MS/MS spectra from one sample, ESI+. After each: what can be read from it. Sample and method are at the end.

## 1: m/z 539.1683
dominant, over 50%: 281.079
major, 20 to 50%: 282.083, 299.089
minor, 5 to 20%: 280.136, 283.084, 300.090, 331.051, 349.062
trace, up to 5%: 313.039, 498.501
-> The ion is C30H28NaO8+. A better scan would help confirm this. tR 160 s.
Peaks:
  281.079 C15H14NaO4+
  299.089 C15H16NaO5+

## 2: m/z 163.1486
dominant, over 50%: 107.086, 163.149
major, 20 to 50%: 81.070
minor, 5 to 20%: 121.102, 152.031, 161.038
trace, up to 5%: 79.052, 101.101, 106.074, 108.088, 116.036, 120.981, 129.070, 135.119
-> The ion is C12H19+. A better scan would help confirm this. tR 158 s.
Peaks:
  81.070 C6H9+ loss of C6H10
  107.086 C8H11+ loss of C4H8
  121.102 C9H13+ loss of C3H6
  163.149 precursor

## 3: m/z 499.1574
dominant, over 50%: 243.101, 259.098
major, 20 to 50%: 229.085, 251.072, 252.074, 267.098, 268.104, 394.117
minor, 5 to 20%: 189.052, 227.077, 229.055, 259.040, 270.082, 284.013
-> Best ion formula, uncertain: C24H28NaO10+. tR 159 s.
Peaks:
  189.052 C9H10NaO3+
  227.077 C7H15O8+
  229.055 C6H13O9+
  229.085 C14H13O3+
  243.101 C15H15O3+
  251.072 C16H11O3+
  259.098 C15H15O4+
  267.098 C15H16NaO3+
  284.013 C9H9NaO9+•

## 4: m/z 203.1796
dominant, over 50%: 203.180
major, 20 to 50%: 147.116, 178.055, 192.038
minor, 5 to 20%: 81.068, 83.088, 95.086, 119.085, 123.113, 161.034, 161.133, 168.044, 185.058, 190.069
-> The ion is C15H23+. tR 158 s.

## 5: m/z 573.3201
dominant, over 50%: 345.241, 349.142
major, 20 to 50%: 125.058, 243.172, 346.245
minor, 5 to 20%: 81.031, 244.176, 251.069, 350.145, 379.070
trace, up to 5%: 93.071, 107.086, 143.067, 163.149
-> Best ion formula, uncertain: C34H46NaO6+. tR 157 s.
Peaks:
  81.031 C3H6NaO+
  107.086 C8H11+
  125.058 C5H10NaO2+
  143.067 C5H12NaO3+
  163.149 C12H19+
  243.172 C15H24NaO+
  251.069 C14H12NaO3+

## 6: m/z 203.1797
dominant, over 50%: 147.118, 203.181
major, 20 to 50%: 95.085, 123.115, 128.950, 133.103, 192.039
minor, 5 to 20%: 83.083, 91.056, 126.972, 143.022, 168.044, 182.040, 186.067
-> Best ion formula, uncertain: C15H23+. A better scan would help confirm this. Much of the strong signal is not assigned to this ion. tR 158 s.

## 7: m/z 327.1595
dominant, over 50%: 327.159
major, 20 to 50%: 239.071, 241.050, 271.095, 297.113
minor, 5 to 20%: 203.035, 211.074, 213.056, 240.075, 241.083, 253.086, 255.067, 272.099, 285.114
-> The ion is C20H23O4+. A better scan would help confirm this. tR 157 s.
Peaks:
  213.056 C13H9O3+ loss of C7H14O
  239.071 C15H11O3+ loss of C5H12O
  241.050 C14H9O4+ loss of C6H14
  253.086 C16H13O3+ loss of C4H10O
  285.114 C17H17O4+ loss of C3H6
  297.113 C18H17O4+ loss of C2H6
  327.159 precursor
Candidates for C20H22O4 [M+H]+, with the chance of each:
  Dentatin, C=CC(C)(C)c1c2c(c(OC)c3ccc(=O)oc13)C=CC(C)(C)O2, p=0.26
  CC=CCc1c(C=Cc2ccc(O)c(OC)c2)cc(O)cc1OC, p=0.12
  COc1cc(C=Cc2cc(O)c(CC=C(C)C)c(O)c2)ccc1O, p=0.08
  something else, p=0.54

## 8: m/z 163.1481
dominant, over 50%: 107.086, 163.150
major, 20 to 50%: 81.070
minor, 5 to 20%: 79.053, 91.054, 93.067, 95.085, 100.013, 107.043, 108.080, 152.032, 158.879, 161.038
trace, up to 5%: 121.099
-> The ion is C12H19+. A better scan would help confirm this. tR 160 s.
Peaks:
  81.070 C6H9+ loss of C6H10
  91.054 C7H7+ loss of C5H12
  95.085 C7H11+ loss of C5H8
  107.086 C8H11+ loss of C4H8
  163.150 precursor

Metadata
Sample origin: Citrus sinensis
MS platform: maXis 4G
Preparation in this study: Leaves extracted with ethanol; LC-MS on a maXis 4G QTOF mass spectrometer.
Method: maXis 4G LC-MS
Extract: ethanol
Material: leaf
Title: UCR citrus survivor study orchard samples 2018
